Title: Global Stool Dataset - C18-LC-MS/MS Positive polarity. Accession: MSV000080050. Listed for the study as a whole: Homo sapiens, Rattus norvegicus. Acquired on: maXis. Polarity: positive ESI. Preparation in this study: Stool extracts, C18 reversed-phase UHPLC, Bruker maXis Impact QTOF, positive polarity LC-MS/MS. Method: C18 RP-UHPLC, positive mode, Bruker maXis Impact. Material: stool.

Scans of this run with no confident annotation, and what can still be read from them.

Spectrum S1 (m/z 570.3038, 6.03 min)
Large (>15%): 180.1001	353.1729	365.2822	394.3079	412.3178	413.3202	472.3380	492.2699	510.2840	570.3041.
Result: Tentative formulas, best first: C31H44N3O5S+ (score 0.16, explains 100%). Mass differences fit C2H4O2 to 510.2840.

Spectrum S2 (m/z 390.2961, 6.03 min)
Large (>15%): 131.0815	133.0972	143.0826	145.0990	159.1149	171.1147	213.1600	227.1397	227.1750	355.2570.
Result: Mass differences fit H2O + NH3 to 355.2570.

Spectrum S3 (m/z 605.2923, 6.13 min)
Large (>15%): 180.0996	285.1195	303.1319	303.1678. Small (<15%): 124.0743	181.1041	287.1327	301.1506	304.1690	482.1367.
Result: Ion C33H41N4O7+, likely [M+H]+ of C33H40N4O7; structure open. A better scan would help confirm this. Estimated probability 0.88.

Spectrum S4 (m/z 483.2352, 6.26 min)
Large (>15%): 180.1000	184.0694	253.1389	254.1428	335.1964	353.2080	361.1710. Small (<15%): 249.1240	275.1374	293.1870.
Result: Unknown.

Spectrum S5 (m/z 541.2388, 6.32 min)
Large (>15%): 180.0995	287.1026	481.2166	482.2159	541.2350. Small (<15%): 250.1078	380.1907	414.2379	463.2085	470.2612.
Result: Mass differences fit C2H4O2 to 481.2166.

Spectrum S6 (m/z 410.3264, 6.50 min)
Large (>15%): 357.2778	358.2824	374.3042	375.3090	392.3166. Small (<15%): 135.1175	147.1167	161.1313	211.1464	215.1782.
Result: Fragments: 392.3166 C24H42NO3+, 374.3042 C24H40NO2+, 357.2778 C24H37O2+, 135.1175 C10H15+. Tentative composition C24H44NO4+. Estimated probability 0.82.

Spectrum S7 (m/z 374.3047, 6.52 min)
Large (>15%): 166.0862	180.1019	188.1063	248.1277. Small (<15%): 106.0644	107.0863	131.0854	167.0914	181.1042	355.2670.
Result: Tentative formulas, best first: C24H40NO2+ (score 0.49, explains 60%).

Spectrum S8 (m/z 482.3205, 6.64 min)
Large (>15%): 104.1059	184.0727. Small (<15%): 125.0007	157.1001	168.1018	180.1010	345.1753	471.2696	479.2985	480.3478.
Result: Fragments with one fitting formula: 104.1059 C5H14NO+. Possible markers: 104.1059 (choline).

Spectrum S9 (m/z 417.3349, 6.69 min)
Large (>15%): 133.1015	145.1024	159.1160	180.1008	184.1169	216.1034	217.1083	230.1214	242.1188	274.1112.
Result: No annotation.

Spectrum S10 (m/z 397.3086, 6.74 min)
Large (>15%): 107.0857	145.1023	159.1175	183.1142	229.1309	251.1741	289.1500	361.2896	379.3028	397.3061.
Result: Mass differences fit 2 H2O to 361.2896. Fragments with one fitting formula: 145.1023 C11H13+.

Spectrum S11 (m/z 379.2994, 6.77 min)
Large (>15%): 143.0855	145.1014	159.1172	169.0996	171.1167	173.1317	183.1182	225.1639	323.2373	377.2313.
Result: Tentative composition C27H39O+. Possibly formed in the source. Estimated probability 0.75.

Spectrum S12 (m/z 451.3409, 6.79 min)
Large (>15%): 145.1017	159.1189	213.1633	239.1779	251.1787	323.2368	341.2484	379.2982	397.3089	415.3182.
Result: Main product ions: 397.3089 C27H41O2+, 213.1633 C16H21+. Tentative composition C27H47O5+. Estimated probability 0.80.

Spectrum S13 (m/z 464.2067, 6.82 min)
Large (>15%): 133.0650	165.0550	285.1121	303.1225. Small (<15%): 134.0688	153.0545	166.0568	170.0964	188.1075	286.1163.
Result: Tentative composition C27H30NO6+. Estimated probability 0.67.

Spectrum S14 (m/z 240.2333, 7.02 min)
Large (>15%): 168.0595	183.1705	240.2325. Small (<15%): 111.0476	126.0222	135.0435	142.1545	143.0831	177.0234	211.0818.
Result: Tentative composition C15H30NO+. A better scan would help confirm this.

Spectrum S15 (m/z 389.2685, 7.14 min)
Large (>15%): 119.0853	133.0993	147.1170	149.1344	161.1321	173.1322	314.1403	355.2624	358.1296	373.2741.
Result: Fragment formulas: 173.1322 C13H17+, 161.1321 C12H17+, 149.1344 C11H17+, 147.1170 C11H15+, 119.0853 C9H11+. Tentative composition C24H37O4+.

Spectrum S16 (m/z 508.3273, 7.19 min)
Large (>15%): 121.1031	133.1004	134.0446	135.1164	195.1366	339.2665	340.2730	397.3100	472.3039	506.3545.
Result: Fragment formulas: 339.2665 C24H35O+, 134.0446 C4H8NO4+. Tentative composition C28H46NO7+. Estimated probability 0.60.

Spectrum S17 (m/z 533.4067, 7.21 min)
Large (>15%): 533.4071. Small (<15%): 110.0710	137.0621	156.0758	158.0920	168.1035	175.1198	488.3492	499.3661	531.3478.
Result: Mass differences fit C2H7N to 488.3492.

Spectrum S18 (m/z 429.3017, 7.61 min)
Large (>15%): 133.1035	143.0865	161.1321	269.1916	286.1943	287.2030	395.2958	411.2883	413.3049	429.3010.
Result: Fragments: 411.2883 C27H39O3+, 287.2030 C19H27O2+, 269.1916 C19H25O+, 143.0865 C11H11+. Tentative composition C27H41O4+. Estimated probability 0.67.

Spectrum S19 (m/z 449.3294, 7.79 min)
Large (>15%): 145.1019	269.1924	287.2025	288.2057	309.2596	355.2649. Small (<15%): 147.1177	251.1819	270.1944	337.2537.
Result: Peaks explained: 355.2649 C24H35O2+, 287.2025 C19H27O2+, 145.1019 C11H13+. Ion C27H45O5+, likely [M+H]+ of C27H44O5; structure open. Estimated probability 0.76.
Structure candidates for C27H44O5 [M+H]+, most likely first: 0.08 Digitogenin, CC1CCC2(OC1)OC1C(O)C3C4CCC5CC(O)C(O)CC5(C)C4CCC3(C)C1C2C; 0.04 Agigenin, CC1CCC2(OC1)OC1CC3C4CC(O)C5CC(O)C(O)CC5(C)C4CCC3(C)C1C2C; 0.88 other

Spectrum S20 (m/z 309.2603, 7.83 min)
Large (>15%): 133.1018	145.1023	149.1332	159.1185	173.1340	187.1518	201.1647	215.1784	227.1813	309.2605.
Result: Tentative composition C23H33+. Possibly formed in the source. Estimated probability 0.88.

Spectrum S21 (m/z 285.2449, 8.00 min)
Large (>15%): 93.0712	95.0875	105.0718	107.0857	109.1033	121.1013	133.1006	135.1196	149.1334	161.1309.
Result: Tentative composition C17H33O3+. A better scan would help confirm this. Some main peaks are unassigned, so the spectrum may be mixed.

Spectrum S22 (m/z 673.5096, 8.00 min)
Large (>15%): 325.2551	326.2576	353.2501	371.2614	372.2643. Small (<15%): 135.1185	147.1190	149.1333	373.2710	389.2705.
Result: Fragments with one fitting formula: 135.1185 C10H15+.

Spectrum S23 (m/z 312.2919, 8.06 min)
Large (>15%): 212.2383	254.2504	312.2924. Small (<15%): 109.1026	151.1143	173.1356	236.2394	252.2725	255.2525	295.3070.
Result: Fragment formulas: 254.2504 C16H32NO+, 212.2383 C14H30N+. Tentative composition C19H38NO2+. Estimated probability 0.79.

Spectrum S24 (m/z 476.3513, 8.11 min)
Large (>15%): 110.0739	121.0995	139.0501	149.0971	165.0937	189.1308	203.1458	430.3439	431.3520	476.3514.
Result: Tentative composition C27H46N3O4+. A better scan would help confirm this. Estimated probability 0.72.

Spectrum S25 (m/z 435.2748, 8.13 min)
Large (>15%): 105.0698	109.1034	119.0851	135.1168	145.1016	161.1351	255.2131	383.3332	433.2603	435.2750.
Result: Mass differences fit C6H12O6 to 255.2131. Fragments with one fitting formula: 109.1034 C8H13+.

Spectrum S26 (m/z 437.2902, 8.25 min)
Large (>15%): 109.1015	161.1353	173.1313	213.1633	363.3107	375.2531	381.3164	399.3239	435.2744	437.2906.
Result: Not annotated.

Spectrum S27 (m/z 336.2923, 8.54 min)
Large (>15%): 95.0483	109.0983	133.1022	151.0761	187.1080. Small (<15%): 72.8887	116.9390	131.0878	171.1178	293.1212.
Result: Peaks explained: 151.0761 C9H11O2+, 133.1022 C10H13+. Tentative composition C21H38NO2+. Some main peaks are unassigned, so the spectrum may be mixed.

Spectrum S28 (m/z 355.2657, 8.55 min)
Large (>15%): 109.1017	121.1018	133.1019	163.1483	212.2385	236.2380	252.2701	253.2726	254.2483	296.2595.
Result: Tentative composition C24H35O2+. A better scan would help confirm this. Some main peaks are unassigned, so the spectrum may be mixed.

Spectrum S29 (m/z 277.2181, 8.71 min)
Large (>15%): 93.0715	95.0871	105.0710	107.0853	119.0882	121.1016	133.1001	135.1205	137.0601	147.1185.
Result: Peaks explained: 137.0601 C8H9O2+, 107.0853 C8H11+, 95.0871 C7H11+, 93.0715 C7H9+. Tentative composition C18H29O2+. Estimated probability 0.79.
Structure candidates for C18H28O2 [M+H]+, most likely first: 0.18 Bolandiol, CC12CCC3C4CCC(O)C=C4CCC3C1CCC2O; 0.09 19-Nor-5-androstenediol, CC12CCC3C4CCC(O)CC4=CCC3C1CCC2O; 0.73 other

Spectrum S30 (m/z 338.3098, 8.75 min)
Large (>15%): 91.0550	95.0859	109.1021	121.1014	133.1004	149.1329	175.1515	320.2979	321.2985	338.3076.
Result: Fragment formulas: 320.2979 C21H38NO+, 149.1329 C11H17+, 133.1004 C10H13+, 121.1014 C9H13+, 95.0859 C7H11+, 91.0550 C7H7+. Tentative composition C21H40NO2+. Estimated probability 0.55.

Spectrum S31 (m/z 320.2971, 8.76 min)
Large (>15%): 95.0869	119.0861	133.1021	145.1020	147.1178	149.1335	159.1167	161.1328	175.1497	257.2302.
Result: Fragment formulas: 161.1328 C12H17+, 147.1178 C11H15+. Tentative composition C21H38NO+. Estimated probability 0.61.

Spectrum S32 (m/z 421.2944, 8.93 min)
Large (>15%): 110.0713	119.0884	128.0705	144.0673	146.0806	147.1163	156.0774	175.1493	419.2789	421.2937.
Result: Fragments with one fitting formula: 146.0806 C6H12NO3+.

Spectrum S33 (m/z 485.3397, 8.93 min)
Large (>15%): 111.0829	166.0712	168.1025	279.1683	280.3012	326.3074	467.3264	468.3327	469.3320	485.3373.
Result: Tentative composition C29H45N2O4+. A better scan would help confirm this. Estimated probability 0.77.

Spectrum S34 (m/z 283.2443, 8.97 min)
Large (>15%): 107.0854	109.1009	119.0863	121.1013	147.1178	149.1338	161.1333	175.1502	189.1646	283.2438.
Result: Tentative composition C21H31+. Another ion of the same compound would help confirm this. Estimated probability 0.59.
